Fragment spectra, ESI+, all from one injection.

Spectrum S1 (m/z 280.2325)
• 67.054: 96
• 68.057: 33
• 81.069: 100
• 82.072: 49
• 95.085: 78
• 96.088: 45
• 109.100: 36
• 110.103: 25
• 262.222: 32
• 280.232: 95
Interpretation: Composition C18H31O2+; not identified further. What was isolated is the M+1 isotope of that ion. Confidence 0.98. RT 6.3 min.

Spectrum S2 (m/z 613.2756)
• 126.021: 69 C2H8NO3S+
• 199.146: 13
• 209.130: 23
• 227.140: 18
• 319.238: 22
• 337.249: 33
• 462.262: 100
• 480.273: 56
• 498.283: 42
• 516.293: 16
Interpretation: Tentatively 3-Sulfocholyltaurine, CC(CCC(=O)NCCS(=O)(=O)O)C1CCC2C3C(O)CC4CC(OS(=O)(=O)O)CCC4(C)C3CC(O)C12C or a related isomer (C26H45NO10S2, [M+NH4]+). Likely class: Steroids and steroid derivatives. Confidence 0.52. RT 6.3 min.
Structure candidates for C26H45NO10S2 [M+NH4]+, most likely first: 3-Sulfocholyltaurine, CC(CCC(=O)NCCS(=O)(=O)O)C1CCC2C3C(O)CC4CC(OS(=O)(=O)O)CCC4(C)C3CC(O)C12C (26%); CC(CCC(=O)NCCS(=O)(=O)O)C1CCC2C3C(OS(=O)(=O)O)CC4CC(O)CCC4(C)C3CC(O)C12C (16%); not listed (58%)

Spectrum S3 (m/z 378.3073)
• 83.059: 5 C4H7N2+
• 95.059: 38 C5H7N2+
• 107.059: 3 C6H7N2+
• 109.075: 3 C6H9N2+
• 122.070: 4 C6H8N3+
• 122.083: 6
• 305.292: 40 C20H37N2+
• 332.302: 32 C21H38N3+
• 334.318: 6 C21H40N3+
• 378.307: 100 C22H40N3O2+ precursor
Interpretation: Tentative composition C22H40N3O2+. This scan alone may not settle the call. Confidence 0.61. RT 6.3 min.

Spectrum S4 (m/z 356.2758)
• 55.054: 7 C4H7+
• 60.044: 23 C2H6NO+
• 67.054: 23 C5H7+
• 81.069: 31 C6H9+
• 93.069: 9 C7H9+
• 95.085: 27 C7H11+
• 109.100: 11 C8H13+
• 296.256: 8 C18H34NO2+
• 314.265: 10 C18H36NO3+
• 356.275: 100 C20H38NO4+ precursor
Interpretation: Composition C20H38NO4+; not identified further. This scan alone may not settle the call. Confidence 0.90. RT 6.3 min.

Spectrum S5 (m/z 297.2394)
• 55.054: 25 C4H7+
• 67.054: 78 C5H7+
• 69.069: 29 C5H9+
• 79.053: 24 C6H7+
• 81.069: 100 C6H9+
• 93.069: 27 C7H9+
• 95.085: 87 C7H11+
• 109.100: 48 C8H13+
• 279.229: 71 C18H31O2+
• 297.239: 24 C18H33O3+ precursor
Interpretation: Tentative composition C18H33O3+. This ion alone may not settle the call. Confidence 0.80. RT 6.3 min.

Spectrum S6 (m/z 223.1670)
• 67.054: 47 C5H7+
• 79.053: 15 C6H7+
• 81.069: 91 C6H9+
• 93.069: 24 C7H9+
• 95.085: 100 C7H11+
• 107.085: 17 C8H11+
• 109.100: 34 C8H13+
• 121.100: 15 C9H13+
• 187.146: 15 C14H19+
• 223.167: 34 C14H23O2+ precursor
Interpretation: Composition C14H23O2+; not identified further. This scan alone may not settle the call. Confidence 0.92. RT 6.3 min.

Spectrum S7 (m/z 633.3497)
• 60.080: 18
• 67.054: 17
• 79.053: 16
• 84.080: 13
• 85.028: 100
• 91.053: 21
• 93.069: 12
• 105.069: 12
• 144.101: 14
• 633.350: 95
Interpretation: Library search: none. No formula scored well. By mass alone: 84.080 C5H10N+, 60.080 C3H10N+. RT 6.3 min.

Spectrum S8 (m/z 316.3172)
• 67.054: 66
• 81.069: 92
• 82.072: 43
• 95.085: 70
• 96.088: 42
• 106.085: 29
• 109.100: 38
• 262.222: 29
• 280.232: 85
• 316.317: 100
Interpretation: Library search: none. No formula scored well. By mass alone: 106.085 C4H12NO2+. RT 6.3 min.

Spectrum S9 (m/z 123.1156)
• 55.054: 7 C4H7+
• 67.054: 30 C5H7+
• 69.069: 3
• 79.053: 9 C6H7+
• 81.069: 100 C6H9+
• 95.085: 7 C7H11+
• 123.116: 19 C9H15+ precursor
Interpretation: Tentative composition C9H15+. This scan alone may not settle the call. Confidence 0.52. RT 6.3 min.

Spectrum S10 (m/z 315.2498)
• 67.054: 67 C5H7+
• 69.069: 35 C5H9+
• 81.069: 100 C6H9+
• 93.069: 27 C7H9+
• 95.085: 90 C7H11+
• 109.100: 46 C8H13+
• 121.100: 25 C9H13+
• 123.116: 26 C9H15+
• 279.229: 75 C18H31O2+
• 297.238: 23
Interpretation: Tentative composition C18H35O4+. This ion alone may not settle the call. Confidence 0.81. RT 6.3 min.

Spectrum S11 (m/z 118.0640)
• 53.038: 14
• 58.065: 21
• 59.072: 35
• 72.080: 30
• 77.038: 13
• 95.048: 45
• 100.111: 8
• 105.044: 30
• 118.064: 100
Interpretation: Composition C8H8N+; not identified further. RT 6.3 min.

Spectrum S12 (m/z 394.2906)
• 57.070: 7 C4H9+
• 67.054: 8 C5H7+
• 69.069: 6 C5H9+
• 81.069: 7 C6H9+
• 85.028: 6 C4H5O2+
• 95.085: 9 C7H11+
• 96.043: 100 C5H6NO+
• 376.251: 8
• 377.259: 12
• 394.291: 72 C23H40NO4+ precursor
Interpretation: Tentative composition C23H40NO4+. Confidence 0.69. RT 6.3 min.

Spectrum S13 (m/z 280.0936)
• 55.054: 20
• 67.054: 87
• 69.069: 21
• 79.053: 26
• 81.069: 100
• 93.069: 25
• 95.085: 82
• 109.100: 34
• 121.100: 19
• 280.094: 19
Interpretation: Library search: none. Tentative formulas, best first: C10H19NO6P+ (score 0.32, explains 86%). By mass alone: 69.069 C5H9+, 55.054 C4H7+. RT 6.3 min.

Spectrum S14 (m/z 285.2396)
• 55.054: 65 C4H7+
• 67.054: 55 C5H7+
• 69.069: 100 C5H9+
• 81.069: 94 C6H9+
• 83.085: 64 C6H11+
• 95.085: 84 C7H11+
• 97.100: 50 C7H13+
• 121.100: 43 C9H13+
• 135.115: 42 C10H15+
• 217.193: 51 C16H25+
Interpretation: Composition C17H33O3+; not identified further. This scan alone may not settle the call. Confidence 0.91. RT 6.3 min.

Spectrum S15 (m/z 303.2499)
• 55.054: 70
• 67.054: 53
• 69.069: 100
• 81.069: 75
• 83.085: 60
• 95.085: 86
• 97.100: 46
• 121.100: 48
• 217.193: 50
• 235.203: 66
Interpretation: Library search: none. No formula scored well. By mass alone: 97.100 C7H13+, 83.085 C6H11+, 69.069 C5H9+, 55.054 C4H7+. RT 6.3 min.

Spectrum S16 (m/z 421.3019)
• 67.054: 25 C5H7+
• 70.064: 14 C4H8N+
• 72.080: 29 C4H10N+
• 81.069: 23 C6H9+
• 93.069: 12 C7H9+
• 95.085: 20 C7H11+
• 114.090: 64 C6H12NO+
• 131.117: 16 C6H15N2O+
• 403.290: 100
• 421.296: 20
Interpretation: C24H41N2O4+; most likely C24H40N2O4 as [M+H]+. No structure assigned. Confidence 0.78. RT 6.3 min.

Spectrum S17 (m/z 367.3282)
• 55.054: 11 C4H7+
• 67.054: 10 C5H7+
• 69.069: 6 C5H9+
• 72.080: 77 C4H10N+
• 81.069: 9 C6H9+
• 93.069: 6 C7H9+
• 95.085: 10 C7H11+
• 98.059: 5 C5H8NO+
• 350.301: 37 C22H40NO2+
• 367.328: 100 C22H43N2O2+ precursor
Interpretation: Tentatively the lipid FA 18:2;O amide of putrescine (C22H42N2O2, [M+H]+). This scan alone may not settle the call. Confidence 0.59. RT 6.3 min.

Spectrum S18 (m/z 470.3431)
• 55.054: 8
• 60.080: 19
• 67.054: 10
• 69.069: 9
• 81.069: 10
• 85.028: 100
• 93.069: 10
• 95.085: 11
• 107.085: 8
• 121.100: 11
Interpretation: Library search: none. Tentative formulas, best first: C26H48NO6+ (score 0.09, explains 96%). By mass alone: 69.069 C5H9+, 60.080 C3H10N+, 55.054 C4H7+. RT 6.4 min.

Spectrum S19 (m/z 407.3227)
• 67.054: 19 C5H7+
• 72.044: 16 C3H6NO+
• 72.080: 48 C4H10N+
• 81.069: 15 C6H9+
• 93.069: 14 C7H9+
• 114.090: 100 C6H12NO+
• 131.117: 63 C6H15N2O+
• 259.202: 25 C13H27N2O3+
• 389.312: 16 C24H41N2O2+
• 407.323: 33 C24H43N2O3+ precursor
Interpretation: Tentative composition C24H43N2O3+. This scan alone may not settle the call. Confidence 0.84. RT 6.4 min.

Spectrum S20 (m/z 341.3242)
• 57.070: 12 C4H9+
• 71.085: 7 C5H11+
• 72.080: 32 C4H10N+
• 81.069: 8 C6H9+
• 95.085: 9 C7H11+
• 114.101: 31 C5H12N3+
• 281.292: 12
• 282.276: 30 C18H36NO+
• 324.297: 13 C19H38N3O+
• 341.324: 100 C19H41N4O+ precursor
Interpretation: C19H41N4O+; most likely C19H40N4O as [M+H]+. No structure assigned. Likely class: Carboximidic acids and derivatives. Confidence 0.99. RT 6.4 min.
Structure candidates for C19H40N4O [M+H]+, most likely first: N-[4-(diaminomethylideneamino)butyl]tetradecanamide, CCCCCCCCCCCCCC(=O)NCCCCN=C(N)N (21%); not listed (79%)

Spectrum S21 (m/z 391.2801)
• 81.069: 22 C6H9+
• 95.085: 21 C7H11+
• 105.069: 20 C8H9+
• 107.084: 26 C8H11+
• 145.100: 76 C11H13+
• 149.131: 21 C11H17+
• 309.254: 100 C23H33+
• 337.249: 30 C24H33O+
• 355.259: 85 C24H35O2+
• 373.269: 54 C24H37O3+
Interpretation: C24H39O4+; most likely C24H38O4 as [M+H]+. No structure assigned. Confidence 0.93. RT 6.4 min.
Structure candidates for C24H38O4 [M+H]+, most likely first: Apocholic acid, CC(CCC(=O)O)C1CCC2=C3CCC4CC(O)CCC4(C)C3CC(O)C21C (30%); CC(CCC(=O)O)C1CCC2C3CCC4CCCCC4(C)C3C(=O)C(O)C12C (8%); 3beta-Hydroxy-11-oxo-5beta-cholan-24-oic Acid, CC(CCC(=O)O)C1CCC2C3CCC4CC(O)CCC4(C)C3C(=O)CC12C (6%); 3a,7k-chenodeoxy-cholic-acid, CC(CCC(=O)O)C1CCC2C3C(=O)CC4CC(O)CCC4(C)C3CCC12C (4%); not listed (52%)

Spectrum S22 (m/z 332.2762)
• 67.054: 64 C5H7+
• 69.069: 31 C5H9+
• 81.069: 65 C6H9+
• 93.069: 31 C7H9+
• 95.085: 66 C7H11+
• 109.100: 38 C8H13+
• 121.100: 35 C9H13+
• 231.055: 30
• 245.106: 79
• 288.147: 100
Interpretation: C18H38NO4+; most likely C18H34O4 as [M+NH4]+. No structure assigned. This scan alone may not settle the call. Confidence 0.84. RT 6.4 min.

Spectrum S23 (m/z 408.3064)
• 93.069: 31 C7H9+
• 105.069: 37 C8H9+
• 107.084: 30 C8H11+
• 114.091: 33
• 119.084: 27 C9H11+
• 145.100: 53 C11H13+
• 309.254: 67 C23H33+
• 355.259: 84
• 373.270: 100 C24H37O3+
• 391.280: 32 C24H39O4+
Interpretation: Composition C24H42NO4+; not identified further. This scan alone may not settle the call. Confidence 0.94. RT 6.4 min.

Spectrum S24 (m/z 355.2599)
• 81.069: 18 C6H9+
• 93.069: 17 C7H9+
• 95.085: 18 C7H11+
• 105.069: 14 C8H9+
• 107.084: 21 C8H11+
• 145.100: 70 C11H13+
• 149.131: 25 C11H17+
• 199.146: 15 C15H19+
• 309.254: 79 C23H33+
• 355.259: 100 C24H35O2+ precursor
Interpretation: Tentative composition C24H35O2+. This scan alone may not settle the call. Confidence 0.80. RT 6.4 min.

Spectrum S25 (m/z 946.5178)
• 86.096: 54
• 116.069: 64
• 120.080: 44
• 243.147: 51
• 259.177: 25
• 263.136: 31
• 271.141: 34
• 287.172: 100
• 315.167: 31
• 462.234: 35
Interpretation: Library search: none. No formula scored well. By mass alone: 116.069 C5H10NO2+, 86.096 C5H12N+. RT 6.4 min.

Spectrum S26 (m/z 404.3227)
• 83.060: 5 C4H7N2+
• 95.059: 39 C5H7N2+
• 121.075: 6 C7H9N2+
• 122.070: 5 C6H8N3+
• 122.083: 6
• 135.090: 5 C8H11N2+
• 331.307: 36 C22H39N2+
• 358.318: 33 C23H40N3+
• 360.333: 5 C23H42N3+
• 404.323: 100 C24H42N3O2+ precursor
Interpretation: Tentative composition C24H42N3O2+. Confidence 0.76. RT 6.4 min.

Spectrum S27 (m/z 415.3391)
• 67.054: 9 C5H7+
• 72.080: 35 C4H10N+
• 79.053: 9 C6H7+
• 81.069: 7 C6H9+
• 91.053: 11 C7H7+
• 93.069: 8 C7H9+
• 95.085: 7 C7H11+
• 97.075: 8 C5H9N2+
• 114.101: 18 C5H12N3+
• 415.338: 100 C25H43N4O+ precursor
Interpretation: C25H43N4O+; most likely C25H42N4O as [M+H]+. No structure assigned. This scan alone may not settle the call. Confidence 0.79. RT 6.4 min.

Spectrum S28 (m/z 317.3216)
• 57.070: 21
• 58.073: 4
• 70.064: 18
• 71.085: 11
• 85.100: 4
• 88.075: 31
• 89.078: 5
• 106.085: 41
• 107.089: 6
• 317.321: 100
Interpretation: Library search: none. No formula scored well. By mass alone: 106.085 C4H12NO2+, 88.075 C4H10NO+, 85.100 C6H13+, 71.085 C5H11+, 70.064 C4H8N+, 57.070 C4H9+. RT 6.4 min.

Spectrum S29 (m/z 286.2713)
• 55.054: 10 C4H7+
• 56.049: 12 C3H6N+
• 57.070: 13 C4H9+
• 60.044: 16 C2H6NO+
• 69.069: 12 C5H9+
• 81.069: 10 C6H9+
• 95.085: 10 C7H11+
• 256.261: 25 C16H34NO+
• 268.260: 22 C17H34NO+
• 286.271: 100 C17H36NO2+ precursor
Interpretation: Tentative composition C17H36NO2+. This scan alone may not settle the call. Confidence 0.63. RT 6.5 min.

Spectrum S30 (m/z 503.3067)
• 84.080: 100 C5H10N+
• 128.069: 16 C6H10NO2+
• 130.085: 18 C6H12NO2+
• 274.141: 65
• 337.172: 27 C17H25N2O5+
• 379.182: 45 C19H27N2O6+
• 417.234: 19 C23H33N2O5+
• 435.244: 48 C23H35N2O6+
• 447.244: 26 C24H35N2O6+
• 503.303: 23
Interpretation: Tentative composition C28H43N2O6+. Confidence 0.81. RT 6.5 min.

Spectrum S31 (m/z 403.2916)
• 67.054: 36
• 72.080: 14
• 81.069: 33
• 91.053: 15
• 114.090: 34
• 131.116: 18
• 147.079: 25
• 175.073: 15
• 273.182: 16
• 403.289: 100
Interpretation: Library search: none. Tentative formulas, best first: C19H39N4O5+ (score 0.10, explains 100%). By mass alone: 72.080 C4H10N+. RT 6.5 min.

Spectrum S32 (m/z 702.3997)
• 58.065: 18 C3H8N+
• 86.095: 29 C5H12N+
• 91.053: 17 C7H7+
• 112.111: 8 C7H14N+
• 116.069: 12 C5H10NO2+
• 158.116: 9
• 174.089: 9
• 287.172: 17
• 333.177: 100
• 474.255: 18
Interpretation: C36H56N5O9+; most likely C36H55N5O9 as [M+H]+. No structure assigned. Confidence 0.76. RT 6.5 min.

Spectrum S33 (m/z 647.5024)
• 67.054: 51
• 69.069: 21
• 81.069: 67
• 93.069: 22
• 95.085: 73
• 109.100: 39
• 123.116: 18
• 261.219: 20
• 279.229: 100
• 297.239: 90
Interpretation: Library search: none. Tentative formulas, best first: C36H72O7P+ (score 0.42, explains 100%); C43H67O4+ (score 0.26, explains 100%); C36H71O9+ (score 0.19, explains 100%). By mass alone: 69.069 C5H9+. RT 6.6 min.

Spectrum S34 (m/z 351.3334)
• 55.054: 6 C4H7+
• 67.054: 13 C5H7+
• 69.069: 8 C5H9+
• 72.080: 86 C4H10N+
• 81.069: 19 C6H9+
• 93.069: 5 C7H9+
• 95.085: 13 C7H11+
• 109.100: 4 C8H13+
• 334.307: 37 C22H40NO+
• 351.333: 100 C22H43N2O+ precursor
Interpretation: C22H43N2O+; most likely C22H42N2O as [M+H]+. No structure assigned. This scan alone may not settle the call. Confidence 0.71. RT 6.6 min.

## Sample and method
Source: Mus musculus
Mass spectrometer: Q Exactive
This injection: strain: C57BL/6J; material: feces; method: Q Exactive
Study: Hyperglycemic Gut Antibiotic Resilience
